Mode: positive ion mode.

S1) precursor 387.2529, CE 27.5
strong (>30%): 181.0497 [C9H9O4+] 67.0551 [C5H7+] 167.0704 [C9H11O3+] 81.0706 [C6H9+]
medium (5-30%): 95.0861 [C7H11+] 79.0550 [C6H7+] 93.0704 [C7H9+] 109.1015 [C8H13+] 91.0548 [C7H7+] 137.0599 [C8H9O2+] 107.0860 [C8H11+] 155.0703 [C8H11O3+] 121.1014 [C9H13+] 135.1171 [C10H15+] 193.0862 [C11H13O3+ (loss of C13H22O)] 149.1327 [C11H17+] 209.0811 [C11H13O4+ (loss of C13H22)] 233.1902 [C16H25O+ (loss of C8H10O3)]
Assignment: C24H35O4+; most likely C24H34O4 as [M+H]+. No structure assigned. Class: Organooxygen compounds. Confidence 0.82.

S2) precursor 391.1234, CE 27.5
strong (>30%): 153.0184 [C7H5O4+]
medium (5-30%): 113.0237 [C5H5O3+] 149.0235 [C8H5O3+] 143.0341 [C6H7O4+] 127.0390 [C6H7O3+] 171.0289 [C7H7O5+] 125.0236 [C6H5O3+] 109.0289 [C6H5O2+] 97.0289 [C5H5O2+] 89.0603 [C4H9O2+] 229.1182 85.0290 [C4H5O2+] 291.1056 81.0343 [C5H5O+] 315.0703 113.0349 69.0342 [C4H5O+]
weak (<5%): 71.0499 [C4H7O+]
Assignment: Tentatively CC(O)COC1OC(COC(=O)c2cc(O)c(O)c(O)c2)C(O)C(O)C1O or a related isomer (C16H22O11, [M+H]+). Class: Benzene and substituted derivatives. Confidence 0.51.
Structure candidates for C16H22O11 [M+H]+, most likely first: CC(O)COC1OC(COC(=O)c2cc(O)c(O)c(O)c2)C(O)C(O)C1O, p=0.21 | CC(CO)OC1OC(COC(=O)c2cc(O)c(O)c(O)c2)C(O)C(O)C1O (in silico), p=0.05 | not listed, p=0.74

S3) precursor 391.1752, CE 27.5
strong (>30%): 161.0600 [C10H9O2+] 207.1019 [C12H15O3+ (loss of C9H12O4)] 189.0913 [C12H13O2+] 149.0235 [C8H5O3+]
medium (5-30%): 161.0959 [C11H13O+] 167.0706 [C9H11O3+] 91.0548 [C7H7+] 137.0596 [C8H9O2+] 181.0862 [C10H13O3+] 81.0705 [C6H9+] 107.0497 [C7H7O+] 129.0550 [C6H9O3+] 121.0650 [C8H9O+] 93.0705 [C7H9+] 361.1625 83.0500 [C5H7O+] 85.0293 [C4H5O2+] 131.0853 [C10H11+]
Assignment: C21H27O7+; most likely C21H26O7 as [M+H]+. No structure assigned. Confidence 0.79.

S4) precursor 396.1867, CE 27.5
strong (>30%): 57.0708 [C4H9+] 229.1072 [C11H17O5+ (loss of C5H13NO5)] 247.1178 [C11H19O6+ (loss of C5H11NO4)] 127.0392 [C6H7O3+] 81.0342 [C5H5O+] 97.0289 [C5H5O2+]
medium (5-30%): 85.0654 [C5H9O+] 109.0289 [C6H5O2+] 69.0343 [C4H5O+] 145.0496 [C6H9O4+] 85.0291 [C4H5O2+] 103.0759 [C5H11O2+] 137.0597 [C8H9O2+]
weak (<5%): 53.0394 [C4H5+] 99.0444 [C5H7O2+]
Assignment: C16H30NO10+; most likely C16H26O10 as [M+NH4]+. No structure assigned. Confidence 0.81.

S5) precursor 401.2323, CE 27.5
strong (>30%): 153.0183 [C7H5O4+] 81.0706 [C6H9+] 383.2211 79.0549 [C6H7+] 95.0862 [C7H11+] 93.0705 [C7H9+] 107.0860 [C8H11+] 91.0548 [C7H7+] 67.0551 [C5H7+] 105.0703 [C8H9+] 275.2007 [C18H27O2+ (loss of C6H6O3)] 127.0391 [C6H7O3+] 121.1015 [C9H13+] 119.0859 [C9H11+] 133.1012 [C10H13+] 401.2278 131.0855 [C10H11+] 109.1014 [C8H13+]
Assignment: C24H33O5+; most likely C24H32O5 as [M+H]+. No structure assigned. Confidence 0.79.

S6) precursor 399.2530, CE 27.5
strong (>30%): 167.0340 [C8H7O4+] 93.0705 [C7H9+] 399.2536 [C25H35O4+ precursor] 79.0550 [C6H7+] 259.2058 [C18H27O+ (loss of C7H8O3)] 107.0860 [C8H11+] 135.1169 [C10H15+] 153.0547 [C8H9O3+] 81.0706 [C6H9+] 67.0551 [C5H7+]
medium (5-30%): 121.1015 [C9H13+] 91.0548 [C7H7+] 95.0860 [C7H11+] 149.1326 [C11H17+] 105.0703 [C8H9+] 119.0857 [C9H11+] 133.1015 [C10H13+] 241.1953 [C18H25+ (loss of C7H10O4)]
Assignment: Tentatively CCC=CCC=CCC=CCC=CCCCCC(=O)c1c(O)cc(OC)cc1O or a related isomer (C25H34O4, [M+H]+). Confidence 0.52.
Structure candidates for C25H34O4 [M+H]+, most likely first: CCC=CCC=CCC=CCC=CCCCCC(=O)c1c(O)cc(OC)cc1O, p=0.34 | not listed, p=0.66

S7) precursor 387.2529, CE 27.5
strong (>30%): 153.0184 [C7H5O4+] 67.0551 [C5H7+] 81.0706 [C6H9+] 95.0861 [C7H11+] 181.0497 [C9H9O4+] 387.2527 [C24H35O4+ precursor] 109.1016 [C8H13+] 139.0391 [C7H7O3+]
medium (5-30%): 79.0550 [C6H7+] 93.0705 [C7H9+] 123.1171 [C9H15+] 261.2217 [C18H29O+ (loss of C6H6O3)] 135.1170 [C10H15+] 167.0704 [C9H11O3+] 107.0861 [C8H11+] 121.1016 [C9H13+] 127.0392 [C6H7O3+] 55.0551 [C4H7+]
Assignment: C24H35O4+; most likely C24H34O4 as [M+H]+. No structure assigned. Confidence 0.82.
Structure candidates for C24H34O4 [M+H]+, most likely first: Moniliferanone C, CCC=CCC=CCC=CCCCCCCCC(=O)c1c(O)cc(O)cc1O, p=0.48 | not listed, p=0.52

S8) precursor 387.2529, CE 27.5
strong (>30%): 181.0496 [C9H9O4+] 67.0551 [C5H7+] 81.0706 [C6H9+]
medium (5-30%): 167.0704 [C9H11O3+] 95.0861 [C7H11+] 93.0704 [C7H9+] 79.0549 [C6H7+] 109.1016 [C8H13+] 91.0548 [C7H7+] 387.2530 [C24H35O4+ precursor] 155.0704 [C8H11O3+] 107.0859 [C8H11+] 233.1902 [C16H25O+ (loss of C8H10O3)] 121.1014 [C9H13+] 135.1171 [C10H15+] 189.1638 [C14H21+ (loss of C10H14O4)] 149.1325 [C11H17+] 215.1793 [C16H23+ (loss of C8H12O4)]
Assignment: C24H35O4+; most likely C24H34O4 as [M+H]+. No structure assigned. Class: Organooxygen compounds. Confidence 0.82.

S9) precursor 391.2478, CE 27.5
strong (>30%): 141.0548 [C7H9O3+] 113.0965 [C7H13O+] 155.1069 [C9H15O2+] 85.1019 [C6H13+] 167.0342 [C8H7O4+]
medium (5-30%): 251.2009 [C16H27O2+ (loss of C7H8O3)] 57.0708 [C4H9+] 81.0706 [C6H9+] 139.1119 [C9H15O+] 223.2062 [C15H27O+ (loss of C8H8O4)] 95.0861 [C7H11+] 67.0551 [C5H7+] 121.1016 [C9H13+] 141.1274 [C9H17O+] 93.0704 [C7H9+] 153.0545 [C8H9O3+] 79.0549 [C6H7+] 69.0710
Assignment: Ion formula probably C23H35O5+. Confidence 0.79.

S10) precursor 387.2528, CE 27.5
strong (>30%): 153.0183 [C7H5O4+] 81.0706 [C6H9+] 67.0551 [C5H7+] 95.0861 [C7H11+] 387.2532 [C24H35O4+ precursor] 139.0390 [C7H7O3+] 109.1016 [C8H13+]
medium (5-30%): 123.1172 [C9H15+] 261.2213 [C18H29O+ (loss of C6H6O3)] 79.0548 [C6H7+] 127.0392 [C6H7O3+] 93.0704 [C7H9+] 121.1016 [C9H13+] 181.0498 [C9H9O4+] 55.0550 [C4H7+] 107.0860 [C8H11+] 193.0859 [C11H13O3+ (loss of C13H22O)] 135.1169 [C10H15+]
Assignment: C24H35O4+; most likely C24H34O4 as [M+H]+. No structure assigned. Confidence 0.82.
Structure candidates for C24H34O4 [M+H]+, most likely first: Moniliferanone C, CCC=CCC=CCC=CCCCCCCCC(=O)c1c(O)cc(O)cc1O, p=0.48 | not listed, p=0.52

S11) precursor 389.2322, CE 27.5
strong (>30%): 141.0547 [C7H9O3+] 167.0341 [C8H7O4+] 81.0705 [C6H9+] 95.0862 [C7H11+] 181.0492 [C9H9O4+] 159.1172 [C12H15+] 79.0551 [C6H7+] 93.0705 [C7H9+] 57.0344 [C3H5O+] 67.0550 [C5H7+] 91.0549 [C7H7+] 125.0597 [C7H9O2+] 153.0552 [C8H9O3+]
medium (5-30%): 105.0702 [C8H9+] 219.0654 [C12H11O4+ (loss of C11H22O)] 107.0859 [C8H11+] 119.0858 [C9H11+] 249.1853 [C16H25O2+ (loss of C7H8O3)]
Assignment: C23H33O5+; most likely C23H32O5 as [M+H]+. No structure assigned. Confidence 0.82.

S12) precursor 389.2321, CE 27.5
strong (>30%): 167.0704 [C9H11O3+] 81.0706 [C6H9+] 93.0705 [C7H9+] 79.0550 [C6H7+] 181.0496 [C9H9O4+] 91.0548 [C7H7+] 155.0704 [C8H11O3+] 67.0551 [C5H7+] 107.0860 [C8H11+] 95.0861 [C7H11+] 121.1015 [C9H13+] 105.0704 [C8H9+] 119.0859 [C9H11+] 133.1012 [C10H13+] 131.0856 [C10H11+]
medium (5-30%): 235.1693 [C15H23O2+ (loss of C8H10O3)] 117.0702 [C9H9+] 55.0551 [C4H7+]
Assignment: Ion formula probably C23H33O5+. Confidence 0.77.

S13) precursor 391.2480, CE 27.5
strong (>30%): 155.1068 [C9H15O2+] 141.0547 [C7H9O3+] 113.0965 [C7H13O+] 167.0340 [C8H7O4+] 85.1019 [C6H13+] 81.0705 [C6H9+] 95.0860 [C7H11+] 251.2007 [C16H27O2+ (loss of C7H8O3)] 67.0551 [C5H7+] 57.0708 [C4H9+] 121.1015 [C9H13+]
medium (5-30%): 93.0705 [C7H9+] 135.1172 [C10H15+] 141.1276 [C9H17O+] 69.0707 [C5H9+] 79.0549 [C6H7+] 99.0810 [C6H11O+] 223.2057 [C15H27O+ (loss of C8H8O4)]
Assignment: Ion formula probably C23H35O5+. Confidence 0.79.

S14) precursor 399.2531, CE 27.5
strong (>30%): 167.0342 [C8H7O4+] 93.0705 [C7H9+] 79.0550 [C6H7+] 399.2532 [C25H35O4+ precursor] 259.2060 [C18H27O+ (loss of C7H8O3)] 107.0860 [C8H11+] 81.0706 [C6H9+] 121.1014 [C9H13+] 153.0548 [C8H9O3+] 135.1171 [C10H15+]
medium (5-30%): 67.0551 [C5H7+] 95.0861 [C7H11+] 149.1325 [C11H17+] 91.0548 [C7H7+] 105.0704 [C8H9+] 141.0551 [C7H9O3+] 215.1796 [C16H23+ (loss of C9H12O4)] 133.1009 [C10H13+]
Assignment: Tentatively CCC=CCC=CCC=CCC=CCCCCC(=O)c1c(O)cc(OC)cc1O or a related isomer (C25H34O4, [M+H]+). Confidence 0.52.
Structure candidates for C25H34O4 [M+H]+, most likely first: CCC=CCC=CCC=CCC=CCCCCC(=O)c1c(O)cc(OC)cc1O, p=0.34 | not listed, p=0.66

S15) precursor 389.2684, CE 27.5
strong (>30%): 153.0183 [C7H5O4+] 81.0706 [C6H9+] 167.0704 [C9H11O3+] 139.0391 [C7H7O3+] 95.0861 [C7H11+] 389.2682 [C24H37O4+ precursor]
medium (5-30%): 67.0551 [C5H7+] 109.1016 [C8H13+] 69.0707 [C5H9+] 55.0552 [C4H7+] 93.0704 [C7H9+] 123.1171 [C9H15+] 83.0861 [C6H11+] 181.0496 [C9H9O4+] 79.0549 [C6H7+] 107.0858 [C8H11+] 165.0551 [C9H9O3+] 193.0857 [C11H13O3+ (loss of C13H24O)]
Assignment: C24H37O4+; most likely C24H36O4 as [M+H]+. No structure assigned. Confidence 0.75.

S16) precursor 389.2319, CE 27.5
strong (>30%): 79.0550 [C6H7+] 93.0705 [C7H9+] 181.0498 [C9H9O4+] 167.0706 [C9H11O3+] 81.0706 [C6H9+] 91.0549 [C7H7+] 67.0551 [C5H7+] 155.0704 [C8H11O3+] 107.0861 [C8H11+] 121.1015 [C9H13+] 95.0861 [C7H11+] 105.0704 [C8H9+] 119.0859 [C9H11+] 131.0857 [C10H11+] 133.1013 [C10H13+]
medium (5-30%): 117.0702 [C9H9+] 235.1692 [C15H23O2+ (loss of C8H10O3)] 191.0704 [C11H11O3+ (loss of C12H22O2)]
Assignment: Ion formula probably C23H33O5+. Confidence 0.77.

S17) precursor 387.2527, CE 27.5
strong (>30%): 181.0495 [C9H9O4+] 81.0706 [C6H9+] 67.0551 [C5H7+] 155.0703 [C8H11O3+]
medium (5-30%): 95.0860 [C7H11+] 167.0705 [C9H11O3+] 79.0549 [C6H7+] 93.0705 [C7H9+] 387.2531 [C24H35O4+ precursor] 91.0548 [C7H7+] 109.1016 [C8H13+] 233.1898 [C16H25O+ (loss of C8H10O3)] 107.0859 [C8H11+] 105.0702 [C8H9+] 135.1168 [C10H15+] 121.1014 [C9H13+] 119.0858 [C9H11+] 215.1796 [C16H23+ (loss of C8H12O4)]
Assignment: C24H35O4+; most likely C24H34O4 as [M+H]+. No structure assigned. Class: Organooxygen compounds. Confidence 0.82.

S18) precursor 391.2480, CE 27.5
strong (>30%): 167.0342 [C8H7O4+] 81.0706 [C6H9+] 95.0861 [C7H11+] 149.0235 [C8H5O3+] 67.0551 [C5H7+] 141.0546 [C7H9O3+] 93.0706 [C7H9+] 109.1016 [C8H13+] 121.1014 [C9H13+] 107.0858 [C8H11+] 153.0546 [C8H9O3+] 79.0550 [C6H7+]
medium (5-30%): 133.1013 [C10H13+] 119.0859 [C9H11+] 135.1172 [C10H15+] 55.0551 [C4H7+] 189.1642 [C14H21+] 105.0705 [C8H9+]
Assignment: Ion formula probably C23H35O5+. This spectrum alone may not be enough to confirm it. Confidence 0.63.

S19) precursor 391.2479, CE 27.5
strong (>30%): 141.1275 [C9H17O+] 141.0547 [C7H9O3+] 167.0341 [C8H7O4+] 57.0708 [C4H9+] 71.0863 [C5H11+] 81.0706 [C6H9+] 251.2007 [C16H27O2+ (loss of C7H8O3)]
medium (5-30%): 67.0551 [C5H7+] 149.0237 [C8H5O3+] 123.1172 [C9H15+] 93.0705 [C7H9+] 167.0702 [C9H11O3+] 223.2053 [C15H27O+ (loss of C8H8O4)] 79.0550 [C6H7+] 95.0860 [C7H11+] 153.0546 [C8H9O3+] 55.0550 [C4H7+] 107.0858 [C8H11+]
Assignment: Ion formula probably C23H35O5+. Confidence 0.84.

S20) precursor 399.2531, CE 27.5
strong (>30%): 167.0340 [C8H7O4+] 399.2550 [C25H35O4+ precursor] 93.0704 [C7H9+] 153.0547 [C8H9O3+] 81.0706 [C6H9+] 79.0549 [C6H7+] 105.0703 [C8H9+] 107.0859 [C8H11+] 67.0551 [C5H7+] 91.0549 [C7H7+] 121.1015 [C9H13+] 259.2058 [C18H27O+ (loss of C7H8O3)] 135.1170 [C10H15+]
medium (5-30%): 133.1013 [C10H13+] 95.0861 [C7H11+] 149.1326 [C11H17+] 119.0860 [C9H11+] 131.0859 [C10H11+]
Assignment: Tentatively CCC=CCC=CCC=CCC=CCCCCC(=O)c1c(O)cc(OC)cc1O or a related isomer (C25H34O4, [M+H]+). Confidence 0.52.
Structure candidates for C25H34O4 [M+H]+, most likely first: CCC=CCC=CCC=CCC=CCCCCC(=O)c1c(O)cc(OC)cc1O, p=0.34 | not listed, p=0.66

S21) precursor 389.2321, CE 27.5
strong (>30%): 167.0340 [C8H7O4+] 141.0547 [C7H9O3+] 159.1170 [C12H15+] 81.0706 [C6H9+] 57.0344 [C3H5O+] 95.0861 [C7H11+] 93.0705 [C7H9+] 79.0549 [C6H7+] 67.0551 [C5H7+] 91.0548 [C7H7+]
medium (5-30%): 105.0703 [C8H9+] 213.1640 [C16H21+ (loss of C7H12O5)] 133.1014 [C10H13+] 153.0547 [C8H9O3+] 175.1482 [C13H19+] 231.1744 [C16H23O+ (loss of C7H10O4)] 249.1853 [C16H25O2+ (loss of C7H8O3)] 147.1169 [C11H15+]
Assignment: C23H33O5+; most likely C23H32O5 as [M+H]+. No structure assigned. Confidence 0.83.

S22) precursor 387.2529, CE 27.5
strong (>30%): 127.0392 [C6H7O3+] 81.0706 [C6H9+] 67.0550 [C5H7+] 95.0860 [C7H11+]
medium (5-30%): 387.2535 [C24H35O4+ precursor] 93.0705 [C7H9+] 109.1016 [C8H13+] 79.0549 [C6H7+] 107.0860 [C8H11+] 111.0080 [C5H3O3+] 121.1015 [C9H13+] 123.1171 [C9H15+] 91.0548 [C7H7+] 261.2213 [C18H29O+ (loss of C6H6O3)] 105.0703 [C8H9+] 243.2107 [C18H27+ (loss of C6H8O4)] 135.1171 [C10H15+] 69.0707 [C5H9+]
Assignment: C24H35O4+; most likely C24H34O4 as [M+H]+. No structure assigned. Confidence 0.85.
Structure candidates for C24H34O4 [M+H]+, most likely first: CCC=CCC=CCC=CCCCCCCCC(=O)Cc1cc(O)cc(=O)o1 (in silico), p=0.06 | Moniliferanone C, CCC=CCC=CCC=CCCCCCCCC(=O)c1c(O)cc(O)cc1O, p=0.04 | not listed, p=0.90

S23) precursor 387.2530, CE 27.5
strong (>30%): 153.0184 [C7H5O4+] 81.0706 [C6H9+] 67.0551 [C5H7+] 95.0861 [C7H11+] 387.2532 [C24H35O4+ precursor] 139.0391 [C7H7O3+]
medium (5-30%): 109.1016 [C8H13+] 127.0393 [C6H7O3+] 79.0550 [C6H7+] 261.2216 [C18H29O+ (loss of C6H6O3)] 123.1171 [C9H15+] 93.0706 [C7H9+] 217.1954 [C16H25+ (loss of C8H10O4)] 181.0498 [C9H9O4+] 107.0860 [C8H11+] 165.0549 [C9H9O3+] 55.0551 [C4H7+] 137.1327 [C10H17+]
Assignment: C24H35O4+; most likely C24H34O4 as [M+H]+. No structure assigned. Confidence 0.82.
Structure candidates for C24H34O4 [M+H]+, most likely first: Moniliferanone C, CCC=CCC=CCC=CCCCCCCCC(=O)c1c(O)cc(O)cc1O, p=0.48 | not listed, p=0.52

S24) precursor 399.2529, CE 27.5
strong (>30%): 167.0341 [C8H7O4+] 93.0705 [C7H9+] 79.0550 [C6H7+] 107.0860 [C8H11+] 399.2530 [C25H35O4+ precursor] 259.2060 [C18H27O+ (loss of C7H8O3)] 135.1171 [C10H15+] 81.0707 [C6H9+]
medium (5-30%): 153.0547 [C8H9O3+] 121.1015 [C9H13+] 67.0551 [C5H7+] 95.0861 [C7H11+] 91.0549 [C7H7+] 105.0704 [C8H9+] 149.1327 [C11H17+] 133.1014 [C10H13+] 119.0857 [C9H11+] 141.0546 [C7H9O3+]
Assignment: Tentatively CCC=CCC=CCC=CCC=CCCCCC(=O)c1c(O)cc(OC)cc1O or a related isomer (C25H34O4, [M+H]+). Confidence 0.52.
Structure candidates for C25H34O4 [M+H]+, most likely first: CCC=CCC=CCC=CCC=CCCCCC(=O)c1c(O)cc(OC)cc1O, p=0.34 | not listed, p=0.66

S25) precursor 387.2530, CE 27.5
strong (>30%): 153.0183 [C7H5O4+] 81.0706 [C6H9+] 67.0551 [C5H7+] 95.0861 [C7H11+] 139.0390 [C7H7O3+]
medium (5-30%): 109.1016 [C8H13+] 387.2526 [C24H35O4+ precursor] 93.0704 [C7H9+] 79.0549 [C6H7+] 261.2214 [C18H29O+ (loss of C6H6O3)] 127.0393 [C6H7O3+] 123.1170 [C9H15+] 121.1015 [C9H13+] 181.0496 [C9H9O4+] 107.0859 [C8H11+] 91.0548 [C7H7+] 55.0551 [C4H7+] 217.1953 [C16H25+ (loss of C8H10O4)]
Assignment: C24H35O4+; most likely C24H34O4 as [M+H]+. No structure assigned. Confidence 0.82.
Structure candidates for C24H34O4 [M+H]+, most likely first: Moniliferanone C, CCC=CCC=CCC=CCCCCCCCC(=O)c1c(O)cc(O)cc1O, p=0.48 | not listed, p=0.52

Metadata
Study organism: Syzygium hancei
Mass spectrometer: Q Exactive
Data set: Reference metabolome of Syzygium hancei, several tissues, redundant spectra removed
